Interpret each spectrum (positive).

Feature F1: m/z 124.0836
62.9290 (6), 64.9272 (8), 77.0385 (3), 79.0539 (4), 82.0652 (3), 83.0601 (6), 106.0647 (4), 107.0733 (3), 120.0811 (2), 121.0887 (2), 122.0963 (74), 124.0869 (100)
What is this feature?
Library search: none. No confident formula. Retention 24.2 min.

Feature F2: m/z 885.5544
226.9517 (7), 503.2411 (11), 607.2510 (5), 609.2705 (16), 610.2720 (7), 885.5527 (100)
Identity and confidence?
Best ion formula, uncertain: C55H73N4O6+. Likely class: Tetrapyrroles and derivatives. Estimated probability 0.61. Retention 23.9 min.
Chance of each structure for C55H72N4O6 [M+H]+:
  CC=C1c2cc3[nH]c4c(c5nc(cc6[nH]c(cc(n2)C1C)c(C(C)=O)c6C)C(C)C5CCC(=O)OCC=C(C)CCCC(C)CCCC(C)CCC=C(C)C)C(C(=O)OC)=C(O)c4c3C 16%
  other 84%
Peak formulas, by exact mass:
  885.5527 C55H73N4O6+ precursor
  609.2705 C35H37N4O6+
  503.2411 C31H35O6+

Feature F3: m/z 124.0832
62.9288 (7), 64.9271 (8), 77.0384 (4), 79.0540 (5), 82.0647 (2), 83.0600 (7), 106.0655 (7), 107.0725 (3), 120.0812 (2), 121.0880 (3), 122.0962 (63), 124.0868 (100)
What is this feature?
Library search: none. No confident formula. Retention 24.3 min.

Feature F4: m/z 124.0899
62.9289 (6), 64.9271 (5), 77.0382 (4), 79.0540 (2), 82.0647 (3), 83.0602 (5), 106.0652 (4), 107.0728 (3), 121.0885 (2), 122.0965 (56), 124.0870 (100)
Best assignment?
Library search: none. No confident formula. Retention 23.9 min.

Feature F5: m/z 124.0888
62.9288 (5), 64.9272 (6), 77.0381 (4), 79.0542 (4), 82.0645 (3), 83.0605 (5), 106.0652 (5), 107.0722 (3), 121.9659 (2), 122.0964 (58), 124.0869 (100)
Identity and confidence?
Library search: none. No confident formula. Low-mass fragments fit 83.0605 C4H7N2+, 79.0542 C6H7+. Retention 23.8 min.

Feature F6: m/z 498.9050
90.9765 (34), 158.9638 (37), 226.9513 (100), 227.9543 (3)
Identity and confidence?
Reads as inorganic or metal-containing ion. Estimated probability 0.80. Retention 24.0 min.

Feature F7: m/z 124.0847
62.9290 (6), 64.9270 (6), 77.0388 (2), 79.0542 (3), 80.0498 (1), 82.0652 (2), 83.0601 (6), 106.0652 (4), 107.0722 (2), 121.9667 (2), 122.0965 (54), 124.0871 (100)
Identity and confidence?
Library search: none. No confident formula. Retention 23.8 min.

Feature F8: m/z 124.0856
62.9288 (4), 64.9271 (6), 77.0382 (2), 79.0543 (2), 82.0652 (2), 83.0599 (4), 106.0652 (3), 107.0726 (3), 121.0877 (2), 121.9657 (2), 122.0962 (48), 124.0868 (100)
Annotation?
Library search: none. No confident formula. Low-mass fragments fit 83.0599 C4H7N2+. Retention 24.1 min.

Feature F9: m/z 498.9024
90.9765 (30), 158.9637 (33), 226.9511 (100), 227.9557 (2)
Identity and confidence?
Reads as inorganic or metal-containing ion. Estimated probability 0.80. Retention 23.8 min.

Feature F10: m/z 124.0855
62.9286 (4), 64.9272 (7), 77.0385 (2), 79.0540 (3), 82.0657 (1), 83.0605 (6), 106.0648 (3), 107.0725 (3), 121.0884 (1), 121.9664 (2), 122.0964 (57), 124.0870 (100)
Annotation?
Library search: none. No confident formula. Low-mass fragments fit 83.0605 C4H7N2+. Retention 23.9 min.

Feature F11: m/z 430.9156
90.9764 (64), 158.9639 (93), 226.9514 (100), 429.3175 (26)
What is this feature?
Reads as inorganic or metal-containing ion. Estimated probability 0.80. Retention 23.8 min.

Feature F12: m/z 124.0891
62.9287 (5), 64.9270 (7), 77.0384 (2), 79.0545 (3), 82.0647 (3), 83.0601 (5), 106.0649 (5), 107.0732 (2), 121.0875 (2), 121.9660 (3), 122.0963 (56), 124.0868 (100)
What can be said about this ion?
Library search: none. No confident formula. Low-mass fragments fit 79.0545 C6H7+. Retention 23.9 min.

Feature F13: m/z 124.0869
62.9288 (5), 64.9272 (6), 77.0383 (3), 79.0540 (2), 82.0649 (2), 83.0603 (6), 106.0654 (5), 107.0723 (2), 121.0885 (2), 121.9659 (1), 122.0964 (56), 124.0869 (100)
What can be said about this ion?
Best ion formula, uncertain: C6H10N3+. The call may need more than this one scan. Retention 24.0 min.

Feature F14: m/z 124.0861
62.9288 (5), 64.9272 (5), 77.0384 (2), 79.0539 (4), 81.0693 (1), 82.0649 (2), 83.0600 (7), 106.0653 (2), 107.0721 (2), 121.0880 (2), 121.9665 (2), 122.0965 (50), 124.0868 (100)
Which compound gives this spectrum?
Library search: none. No confident formula. Low-mass fragments fit 83.0600 C4H7N2+, 79.0539 C6H7+. Retention 24.0 min.

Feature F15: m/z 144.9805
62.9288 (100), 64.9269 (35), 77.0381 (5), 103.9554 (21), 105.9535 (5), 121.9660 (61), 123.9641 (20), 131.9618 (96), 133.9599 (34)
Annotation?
Reads as inorganic or metal-containing ion. Estimated probability 0.80. Retention 24.1 min.

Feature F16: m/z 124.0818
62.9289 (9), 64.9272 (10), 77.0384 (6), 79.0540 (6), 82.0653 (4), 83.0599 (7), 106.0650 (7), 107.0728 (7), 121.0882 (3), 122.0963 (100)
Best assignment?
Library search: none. No confident formula. Retention 23.8 min.

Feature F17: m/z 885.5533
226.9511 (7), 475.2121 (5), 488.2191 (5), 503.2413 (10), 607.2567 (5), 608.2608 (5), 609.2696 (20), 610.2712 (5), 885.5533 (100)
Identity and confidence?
Best ion formula, uncertain: C55H73N4O6+. Likely class: Tetrapyrroles and derivatives. Estimated probability 0.61. Retention 23.9 min.
Chance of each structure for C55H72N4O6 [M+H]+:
  CC=C1c2cc3[nH]c4c(c5nc(cc6[nH]c(cc(n2)C1C)c(C(C)=O)c6C)C(C)C5CCC(=O)OCC=C(C)CCCC(C)CCCC(C)CCC=C(C)C)C(C(=O)OC)=C(O)c4c3C 16%
  other 84%
Peak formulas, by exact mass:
  885.5533 C55H73N4O6+ precursor
  609.2696 C35H37N4O6+
  608.2608 C35H36N4O6+•
  607.2567 C35H35N4O6+
  503.2413 C31H35O6+
  488.2191 C28H30N3O5+

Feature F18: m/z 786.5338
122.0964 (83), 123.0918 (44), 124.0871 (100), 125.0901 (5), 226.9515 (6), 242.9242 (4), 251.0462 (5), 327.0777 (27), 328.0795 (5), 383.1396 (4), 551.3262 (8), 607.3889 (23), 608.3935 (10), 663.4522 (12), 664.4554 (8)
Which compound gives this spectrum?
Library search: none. No confident formula. Low-mass fragments fit 124.0871 C6H10N3+, 123.0918 C7H11N2+, 122.0964 C8H12N+. Retention 24.3 min.

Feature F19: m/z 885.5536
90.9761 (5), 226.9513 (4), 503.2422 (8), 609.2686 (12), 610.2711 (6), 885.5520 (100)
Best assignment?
Best ion formula, uncertain: C55H73N4O6+. Likely class: Tetrapyrroles and derivatives. Estimated probability 0.64. Retention 24.0 min.
Chance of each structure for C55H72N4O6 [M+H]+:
  CC=C1c2cc3[nH]c4c(c5nc(cc6[nH]c(cc(n2)C1C)c(C(C)=O)c6C)C(C)C5CCC(=O)OCC=C(C)CCCC(C)CCCC(C)CCC=C(C)C)C(C(=O)OC)=C(O)c4c3C 30%
  other 70%
Peak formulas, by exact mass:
  885.5520 C55H73N4O6+ precursor
  609.2686 C35H37N4O6+
  503.2422 C31H35O6+

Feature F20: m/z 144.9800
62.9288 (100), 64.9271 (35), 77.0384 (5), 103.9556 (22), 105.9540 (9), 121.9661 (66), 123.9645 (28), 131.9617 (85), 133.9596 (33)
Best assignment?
Reads as inorganic or metal-containing ion. Estimated probability 0.80. Retention 24.2 min.

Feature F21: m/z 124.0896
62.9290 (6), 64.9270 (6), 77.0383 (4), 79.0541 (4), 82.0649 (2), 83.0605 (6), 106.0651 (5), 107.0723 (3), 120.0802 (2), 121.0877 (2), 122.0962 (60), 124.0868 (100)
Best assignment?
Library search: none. No confident formula. Low-mass fragments fit 79.0541 C6H7+. Retention 24.0 min.

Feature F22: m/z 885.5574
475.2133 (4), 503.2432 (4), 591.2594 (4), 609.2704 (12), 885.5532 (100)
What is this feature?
[M+H]+ of C55H72N4O6; a weak lead is CC=C1c2cc3[nH]c4c(c5nc(cc6[nH]c(cc(n2)C1C)c(C(C)=O)c6C)C(C)C5CCC(=O)OCC=C(C)CCCC(C)CCCC(C)CCC=C(C)C)C(C(=O)OC)=C(O)c4c3C or something close to it. Likely class: Tetrapyrroles and derivatives. Estimated probability 0.53. Retention 24.0 min.
Chance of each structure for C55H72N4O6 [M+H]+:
  CC=C1c2cc3[nH]c4c(c5nc(cc6[nH]c(cc(n2)C1C)c(C(C)=O)c6C)C(C)C5CCC(=O)OCC=C(C)CCCC(C)CCCC(C)CCC=C(C)C)C(C(=O)OC)=C(O)c4c3C 53%
  other 47%
Peak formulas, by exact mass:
  885.5532 C55H73N4O6+ precursor
  609.2704 C35H37N4O6+
  591.2594 C35H35N4O5+

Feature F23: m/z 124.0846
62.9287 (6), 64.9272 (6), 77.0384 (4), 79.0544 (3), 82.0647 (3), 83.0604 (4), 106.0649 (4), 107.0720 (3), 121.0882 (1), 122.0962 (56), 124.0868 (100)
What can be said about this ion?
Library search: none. No confident formula. Retention 24.2 min.

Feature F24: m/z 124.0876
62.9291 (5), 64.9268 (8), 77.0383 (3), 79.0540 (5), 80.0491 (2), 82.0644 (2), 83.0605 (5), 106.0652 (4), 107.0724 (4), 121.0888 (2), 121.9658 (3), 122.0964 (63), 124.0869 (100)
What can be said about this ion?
Best ion formula, uncertain: C6H10N3+. Retention 24.2 min.

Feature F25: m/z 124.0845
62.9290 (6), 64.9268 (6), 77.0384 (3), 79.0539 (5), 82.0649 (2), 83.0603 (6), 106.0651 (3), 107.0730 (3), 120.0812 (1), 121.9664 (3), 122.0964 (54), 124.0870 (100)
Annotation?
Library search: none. No confident formula. Retention 24.1 min.

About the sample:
Source: Pseudo-nitzschia multistriata
Mass spectrometer: Bruker Daltonics maXis series
Medium: artificial sea water
Material: cell pellet endo-metabolites
Data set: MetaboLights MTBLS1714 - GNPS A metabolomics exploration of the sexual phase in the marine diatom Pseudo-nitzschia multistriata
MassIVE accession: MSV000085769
